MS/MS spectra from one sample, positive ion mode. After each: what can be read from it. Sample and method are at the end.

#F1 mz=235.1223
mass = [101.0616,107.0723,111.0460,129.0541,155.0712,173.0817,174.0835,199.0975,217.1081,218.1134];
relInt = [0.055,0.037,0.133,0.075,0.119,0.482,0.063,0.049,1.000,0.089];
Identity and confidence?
Ranked ion formulas (unconfirmed): C11H15N4O2+ (score 0.70, explains 80%). Assuming C11H15N4O2+: fragments: 217.1081 C11H13N4O+, 199.0975 C11H11N4+, 173.0817 C9H9N4+, 111.0460 C6H7O2+, 101.0616 C5H9O2+. Eluted at 2.2 min.

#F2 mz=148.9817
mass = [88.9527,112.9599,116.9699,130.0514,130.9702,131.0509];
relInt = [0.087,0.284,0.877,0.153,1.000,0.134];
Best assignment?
Reads as inorganic or metal-containing ion. Estimated probability 0.80. Eluted at 3.5 min.

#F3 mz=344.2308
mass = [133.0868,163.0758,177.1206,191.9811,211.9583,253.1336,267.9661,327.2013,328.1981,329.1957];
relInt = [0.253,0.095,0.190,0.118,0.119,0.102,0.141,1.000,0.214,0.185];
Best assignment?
Ion formula C14H34NO8+; adduct and structure open. A better scan would help confirm this. Estimated probability 0.98. Eluted at 2.3 min.
Assigned peaks: 133.0868 = C6H13O3+; 163.0758 = C10H11O2+; 327.2013 = C14H31O8+ loss of NH3; 328.1981 = C13H30NO8+ loss of CH4

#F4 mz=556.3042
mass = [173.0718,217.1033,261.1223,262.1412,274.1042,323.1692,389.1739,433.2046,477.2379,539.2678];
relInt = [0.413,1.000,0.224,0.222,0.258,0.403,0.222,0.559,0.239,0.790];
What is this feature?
Ion formula C24H46NO13+; adduct and structure open. A better scan would help confirm this. Estimated probability 0.97. Eluted at 3.6 min.
Assigned peaks: 217.1033 = C17H13+; 323.1692 = C14H27O8+; 477.2379 = C22H37O11+ loss of C2H9NO2; 539.2678 = C24H43O13+ loss of NH3

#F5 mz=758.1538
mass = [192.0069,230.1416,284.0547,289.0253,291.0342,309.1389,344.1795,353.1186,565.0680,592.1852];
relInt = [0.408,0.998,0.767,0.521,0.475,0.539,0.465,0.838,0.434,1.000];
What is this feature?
Ranked ion formulas (unconfirmed): C41H28NO14+ (score 0.13, explains 96%). Eluted at 3.1 min.

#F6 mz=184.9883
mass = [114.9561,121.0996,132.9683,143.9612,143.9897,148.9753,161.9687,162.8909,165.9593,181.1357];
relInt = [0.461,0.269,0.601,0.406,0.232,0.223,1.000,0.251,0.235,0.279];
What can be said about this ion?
Reads as inorganic or metal-containing ion. A better scan would help confirm this. Estimated probability 0.77. Eluted at 3.4 min.

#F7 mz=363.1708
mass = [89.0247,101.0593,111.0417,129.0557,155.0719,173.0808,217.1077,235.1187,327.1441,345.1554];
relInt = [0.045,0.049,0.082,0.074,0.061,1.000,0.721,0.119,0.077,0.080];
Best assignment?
[M+H]+ of C16H26O9; best candidate, uncertain: O=C(O)CCCCC(=O)OCCOCCOC(=O)CCCCC(=O)O. Likely class: Carboxylic acids and derivatives. Estimated probability 0.54. Eluted at 3.2 min.
Structure candidates for C16H26O9 [M+H]+, most likely first: O=C(O)CCCCC(=O)OCCOCCOC(=O)CCCCC(=O)O, p=0.54; other, p=0.46
Assigned peaks: 89.0247 = C3H5O3+; 101.0593 = C5H9O2+; 129.0557 = C6H9O3+; 155.0719 = C8H11O3+; 173.0808 = C8H13O4+; 217.1077 = C10H17O5+; 235.1187 = C10H19O6+; 327.1441 = C16H23O7+ loss of 2 H2O; 345.1554 = C16H25O8+ loss of H2O

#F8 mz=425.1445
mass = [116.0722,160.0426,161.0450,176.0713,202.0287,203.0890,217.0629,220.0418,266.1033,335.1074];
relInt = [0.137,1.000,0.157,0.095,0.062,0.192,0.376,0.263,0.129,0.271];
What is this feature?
By mass alone: 116.0722 C5H10NO2+. Eluted at 3.6 min.

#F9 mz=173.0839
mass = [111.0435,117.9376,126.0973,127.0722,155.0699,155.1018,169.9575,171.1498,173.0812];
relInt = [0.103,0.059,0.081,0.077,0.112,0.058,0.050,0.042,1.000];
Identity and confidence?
Ion formula C8H13O4+; adduct and structure open. Possibly formed in the source. Eluted at 2.3 min.

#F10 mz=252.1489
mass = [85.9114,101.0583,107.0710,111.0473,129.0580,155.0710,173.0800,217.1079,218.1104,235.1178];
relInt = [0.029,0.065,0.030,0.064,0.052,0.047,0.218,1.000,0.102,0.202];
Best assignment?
Ion formula probably C10H22NO6+. Another ion of the same compound would help confirm this. Estimated probability 0.56. Eluted at 2.2 min.
Assigned peaks: 155.0710 = C8H11O3+ loss of C2H11NO3; 173.0800 = C8H13O4+ loss of C2H9NO2; 217.1079 = C10H17O5+ loss of H2O + NH3; 235.1178 = C10H19O6+ loss of NH3

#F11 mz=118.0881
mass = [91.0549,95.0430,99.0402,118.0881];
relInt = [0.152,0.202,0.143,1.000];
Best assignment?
Ion formula C5H12NO2+; adduct and structure open. A better scan would help confirm this. Eluted at 3.5 min.

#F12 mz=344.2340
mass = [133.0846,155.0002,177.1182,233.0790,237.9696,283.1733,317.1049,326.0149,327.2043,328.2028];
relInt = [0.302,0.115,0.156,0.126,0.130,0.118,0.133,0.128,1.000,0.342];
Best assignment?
Ion formula probably C14H34NO8+. A better scan would help confirm this. Eluted at 2.3 min.

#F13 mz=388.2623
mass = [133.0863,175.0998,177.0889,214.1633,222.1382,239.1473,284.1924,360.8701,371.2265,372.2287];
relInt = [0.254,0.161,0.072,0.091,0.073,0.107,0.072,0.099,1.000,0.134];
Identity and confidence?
Ion formula probably C17H34N5O5+. The call may need more than this one scan. Estimated probability 0.54. Eluted at 2.4 min.
Assigned peaks: 177.0889 = C6H13N2O4+; 284.1924 = C9H26N5O5+; 371.2265 = C17H31N4O5+ loss of NH3

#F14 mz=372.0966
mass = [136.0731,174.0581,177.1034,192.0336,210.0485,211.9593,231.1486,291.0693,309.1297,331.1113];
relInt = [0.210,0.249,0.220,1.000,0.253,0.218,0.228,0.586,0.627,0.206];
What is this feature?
Mass differences fit C6H12O6 to 192.0336. Eluted at 3.0 min.

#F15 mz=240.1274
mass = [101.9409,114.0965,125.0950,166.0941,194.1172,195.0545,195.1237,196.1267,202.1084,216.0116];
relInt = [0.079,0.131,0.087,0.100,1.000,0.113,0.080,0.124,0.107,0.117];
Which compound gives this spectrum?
Ion formula probably C12H18NO4+. A better scan would help confirm this. Estimated probability 0.69. Eluted at 2.3 min.
Assigned peaks: 125.0950 = C8H13O+; 194.1172 = C11H16NO2+ loss of CH2O2; 202.1084 = C9H16NO4+ loss of C3H2

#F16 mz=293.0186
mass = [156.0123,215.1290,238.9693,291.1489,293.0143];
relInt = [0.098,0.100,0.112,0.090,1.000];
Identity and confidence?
Ion formula C9H10N4NaO2S2+; adduct and structure open. Another ion of the same compound would help confirm this. Eluted at 2.3 min.

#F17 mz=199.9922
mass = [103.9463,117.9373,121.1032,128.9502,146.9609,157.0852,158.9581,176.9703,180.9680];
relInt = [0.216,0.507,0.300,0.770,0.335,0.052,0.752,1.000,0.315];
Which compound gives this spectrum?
Reads as inorganic or metal-containing ion. Estimated probability 0.80. Eluted at 3.5 min.

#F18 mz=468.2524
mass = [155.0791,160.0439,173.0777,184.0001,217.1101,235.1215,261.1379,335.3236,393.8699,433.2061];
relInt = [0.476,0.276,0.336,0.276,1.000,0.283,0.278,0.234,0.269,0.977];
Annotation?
Ion formula C20H38NO11+; adduct and structure open. A better scan would help confirm this. Eluted at 3.5 min.

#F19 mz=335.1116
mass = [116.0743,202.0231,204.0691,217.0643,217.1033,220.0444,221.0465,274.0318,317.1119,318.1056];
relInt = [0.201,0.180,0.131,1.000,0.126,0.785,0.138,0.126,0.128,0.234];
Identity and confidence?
Likely Penicillin G, CC1(C)SC2C(NC(=O)Cc3ccccc3)C(=O)N2C1C(=O)O or a close isomer (C16H18N2O4S, [M+H]+). A better scan would help confirm this. Estimated probability 0.82. Eluted at 3.0 min.
Structure candidates for C16H18N2O4S [M+H]+, most likely first: Penicillin G, CC1(C)SC2C(NC(=O)Cc3ccccc3)C(=O)N2C1C(=O)O, p=0.82; other, p=0.18
Assigned peaks: 204.0691 = C8H14NO3S+; 217.0643 = C8H13N2O3S+; 220.0444 = C11H10NO2S+

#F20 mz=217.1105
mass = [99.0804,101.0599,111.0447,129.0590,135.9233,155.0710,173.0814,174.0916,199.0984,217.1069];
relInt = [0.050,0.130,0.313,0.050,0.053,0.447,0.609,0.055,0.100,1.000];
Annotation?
[M+H]+ of C10H16O5; best candidate, uncertain: Lactone G (AA-DEG), O=C1CCCCC(=O)OCCOCCO1. A better scan would help confirm this. Estimated probability 0.55. Eluted at 2.2 min.
Structure candidates, most likely first: Lactone G (AA-DEG), O=C1CCCCC(=O)OCCOCCO1 as [M+H]+, p=0.55; bis(2-hydroxyethyl) hexanedioate, O=C(CCCCC(=O)OCCO)OCCO as [M+H-H2O]+, p=0.05; 6-[2-(2-hydroxyethoxy)ethoxy]-6-oxohexanoic acid, O=C(O)CCCCC(=O)OCCOCCO as [M+H-H2O]+, p=0.04; other, p=0.36
Assigned peaks: 99.0804 = C6H11O+; 101.0599 = C5H9O2+; 111.0447 = C6H7O2+; 155.0710 = C8H11O3+ loss of C2H6O2; 173.0814 = C8H13O4+ loss of C2H4O; 199.0984 = C10H15O4+ loss of H2O; 217.1069 = C10H17O5+ precursor

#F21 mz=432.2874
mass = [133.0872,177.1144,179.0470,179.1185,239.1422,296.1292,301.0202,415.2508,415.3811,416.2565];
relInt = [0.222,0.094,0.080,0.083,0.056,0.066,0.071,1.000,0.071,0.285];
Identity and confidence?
Ion formula probably C18H42NO10+. A better scan would help confirm this. Eluted at 2.6 min.

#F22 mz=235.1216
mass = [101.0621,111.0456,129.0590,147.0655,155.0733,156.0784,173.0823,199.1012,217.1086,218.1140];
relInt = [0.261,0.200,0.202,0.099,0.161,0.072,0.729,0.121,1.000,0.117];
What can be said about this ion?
C10H19O6+; most likely C10H18O6 as [M+H]+. No structure assigned. A better scan would help confirm this. Estimated probability 0.89. Eluted at 2.3 min.
Structure candidates for C10H18O6 [M+H]+, most likely first: bis(2-hydroxyethyl) hexanedioate, O=C(CCCCC(=O)OCCO)OCCO, p=0.21; 6-[2-(2-hydroxyethoxy)ethoxy]-6-oxohexanoic acid, O=C(O)CCCCC(=O)OCCOCCO, p=0.11; other, p=0.68
Assigned peaks: 111.0456 = C6H7O2+; 147.0655 = C6H11O4+ loss of C4H8O2; 173.0823 = C8H13O4+ loss of C2H6O2; 217.1086 = C10H17O5+ loss of H2O

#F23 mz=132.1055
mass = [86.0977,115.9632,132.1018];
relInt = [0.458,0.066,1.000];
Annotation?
C6H14NO2+; most likely C6H13NO2 as [M+H]+. No structure assigned. Estimated probability 0.71. Eluted at 3.2 min.
Structure candidates for C6H13NO2 [M+H]+, most likely first: Isoleucine, CCC(C)C(N)C(=O)O, p=0.13; Leucine, CC(C)CC(N)C(=O)O, p=0.05; other, p=0.82
Assigned peaks: 86.0977 = C5H12N+ loss of CH2O2; 132.1018 = C6H14NO2+ precursor

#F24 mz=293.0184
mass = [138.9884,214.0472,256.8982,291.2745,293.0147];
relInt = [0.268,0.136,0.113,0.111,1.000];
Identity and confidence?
[M+Na]+ of C9H10N4O2S2; best candidate, uncertain: sulfamethizole, Cc1nnc(NS(=O)(=O)c2ccc(N)cc2)s1. Another ion of the same compound would help confirm this. Estimated probability 0.66. Eluted at 2.3 min.
Assigned peaks: 138.9884 = C3H7O2S2+; 293.0147 = C9H10N4NaO2S2+ precursor

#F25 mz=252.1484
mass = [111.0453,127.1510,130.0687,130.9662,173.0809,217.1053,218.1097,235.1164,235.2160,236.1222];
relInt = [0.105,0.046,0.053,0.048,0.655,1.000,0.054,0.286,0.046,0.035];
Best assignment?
Ion formula probably C10H22NO6+. Another ion of the same compound would help confirm this. Estimated probability 0.69. Eluted at 2.3 min.
Assigned peaks: 111.0453 = C6H7O2+; 173.0809 = C8H13O4+ loss of C2H9NO2; 235.1164 = C10H19O6+ loss of NH3

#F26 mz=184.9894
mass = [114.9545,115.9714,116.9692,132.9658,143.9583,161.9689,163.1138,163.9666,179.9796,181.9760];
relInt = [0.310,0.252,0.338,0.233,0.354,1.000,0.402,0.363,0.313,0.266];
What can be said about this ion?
Reads as inorganic or metal-containing ion. A better scan would help confirm this. Estimated probability 0.72. Eluted at 3.5 min.

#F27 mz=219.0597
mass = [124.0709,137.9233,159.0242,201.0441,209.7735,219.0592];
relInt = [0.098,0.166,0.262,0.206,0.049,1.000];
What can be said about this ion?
Ion formula probably C11H8FN2O2+. A better scan would help confirm this. Eluted at 3.3 min.

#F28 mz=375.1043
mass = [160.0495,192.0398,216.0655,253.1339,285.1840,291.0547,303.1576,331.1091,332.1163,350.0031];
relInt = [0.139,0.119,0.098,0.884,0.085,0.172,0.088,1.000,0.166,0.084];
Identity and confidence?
C16H20N2NaO5S+; most likely C16H20N2O5S as [M+Na]+. No structure assigned. A better scan would help confirm this. Estimated probability 0.81. Eluted at 3.0 min.
Structure candidates for C16H20N2O5S [M+Na]+, most likely first: Benzylpenicilloic acid, CC1(C)SC(C(NC(=O)Cc2ccccc2)C(=O)O)NC1C(=O)O, p=0.43; CC(C)(S)C(NC=C(NC(=O)Cc1ccccc1)C(=O)O)C(=O)O, p=0.08; CC1(C)C(C(=O)O)N2C(=O)C(NC(=O)Cc3ccccc3)C2[SH]1O, p=0.04; other, p=0.45
Assigned peaks: 253.1339 = C14H18N2NaO+; 331.1091 = C15H20N2NaO3S+ loss of CO2

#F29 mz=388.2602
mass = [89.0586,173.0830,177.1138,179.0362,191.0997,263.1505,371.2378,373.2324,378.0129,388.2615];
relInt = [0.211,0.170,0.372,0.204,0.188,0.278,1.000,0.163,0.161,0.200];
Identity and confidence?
Ion formula probably C16H38NO9+. A better scan would help confirm this. Eluted at 2.5 min.

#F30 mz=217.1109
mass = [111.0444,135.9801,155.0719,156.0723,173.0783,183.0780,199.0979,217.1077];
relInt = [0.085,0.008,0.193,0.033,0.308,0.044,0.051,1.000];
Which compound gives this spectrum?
Ion formula probably C10H17O5+. A better scan would help confirm this. Eluted at 2.2 min.

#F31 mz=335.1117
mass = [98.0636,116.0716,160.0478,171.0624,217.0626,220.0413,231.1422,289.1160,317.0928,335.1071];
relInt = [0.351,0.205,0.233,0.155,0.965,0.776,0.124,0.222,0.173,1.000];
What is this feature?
Likely Penicillin G, CC1(C)SC2C(NC(=O)Cc3ccccc3)C(=O)N2C1C(=O)O or a close isomer (C16H18N2O4S, [M+H]+). Estimated probability 0.72. Eluted at 3.0 min.
Structure candidates for C16H18N2O4S [M+H]+, most likely first: Penicillin G, CC1(C)SC2C(NC(=O)Cc3ccccc3)C(=O)N2C1C(=O)O, p=0.72; benzylpenicillenic acid, CC(C)(S)C(NC=C1N=C(Cc2ccccc2)OC1=O)C(=O)O, p=0.04; other, p=0.24
Assigned peaks: 116.0716 = C5H10NO2+; 217.0626 = C11H9N2O3+; 335.1071 = C16H19N2O4S+ precursor

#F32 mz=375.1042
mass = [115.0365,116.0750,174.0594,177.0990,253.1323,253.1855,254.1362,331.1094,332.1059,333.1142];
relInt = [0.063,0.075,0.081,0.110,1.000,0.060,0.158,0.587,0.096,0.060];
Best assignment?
C16H20N2NaO5S+; most likely C16H20N2O5S as [M+Na]+. No structure assigned. Estimated probability 0.84. Eluted at 3.0 min.
Structure candidates for C16H20N2O5S [M+Na]+, most likely first: Benzylpenicilloic acid, CC1(C)SC(C(NC(=O)Cc2ccccc2)C(=O)O)NC1C(=O)O, p=0.53; CC(C)(S)C(NC=C(NC(=O)Cc1ccccc1)C(=O)O)C(=O)O, p=0.10; CC1(C)C(C(=O)O)N2C(=O)C(NC(=O)Cc3ccccc3)C2[SH]1O, p=0.05; other, p=0.32
Assigned peaks: 115.0365 = C3H8NaO3+; 174.0594 = C7H12NO2S+; 177.0990 = C8H14N2NaO+; 253.1323 = C14H18N2NaO+; 331.1094 = C15H20N2NaO3S+ loss of CO2

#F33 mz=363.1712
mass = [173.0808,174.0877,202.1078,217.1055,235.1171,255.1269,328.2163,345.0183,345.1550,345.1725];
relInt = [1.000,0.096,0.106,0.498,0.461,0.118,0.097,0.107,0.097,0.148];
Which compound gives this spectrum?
[M+H]+ of C16H26O9; best candidate, uncertain: O=C(O)CCCCC(=O)OCCOCCOC(=O)CCCCC(=O)O. Likely class: Carboxylic acids and derivatives. A better scan would help confirm this. Estimated probability 0.52. Eluted at 3.3 min.
Structure candidates for C16H26O9 [M+H]+, most likely first: O=C(O)CCCCC(=O)OCCOCCOC(=O)CCCCC(=O)O, p=0.52; other, p=0.48
Assigned peaks: 173.0808 = C8H13O4+; 217.1055 = C10H17O5+; 235.1171 = C10H19O6+; 345.1550 = C16H25O8+ loss of H2O

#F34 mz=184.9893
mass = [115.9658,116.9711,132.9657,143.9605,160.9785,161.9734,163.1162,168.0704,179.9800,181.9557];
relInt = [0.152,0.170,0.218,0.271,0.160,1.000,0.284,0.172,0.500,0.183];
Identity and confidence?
Reads as inorganic or metal-containing ion. A better scan would help confirm this. Estimated probability 0.75. Eluted at 3.4 min.

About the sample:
Source: Homo sapiens
Acquired on: maXis
Preparation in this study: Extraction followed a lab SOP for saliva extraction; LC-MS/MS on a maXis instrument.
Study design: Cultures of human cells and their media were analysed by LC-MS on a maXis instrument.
This injection: method: maXis; material: cell culture
Data set: Human cell cultures
MassIVE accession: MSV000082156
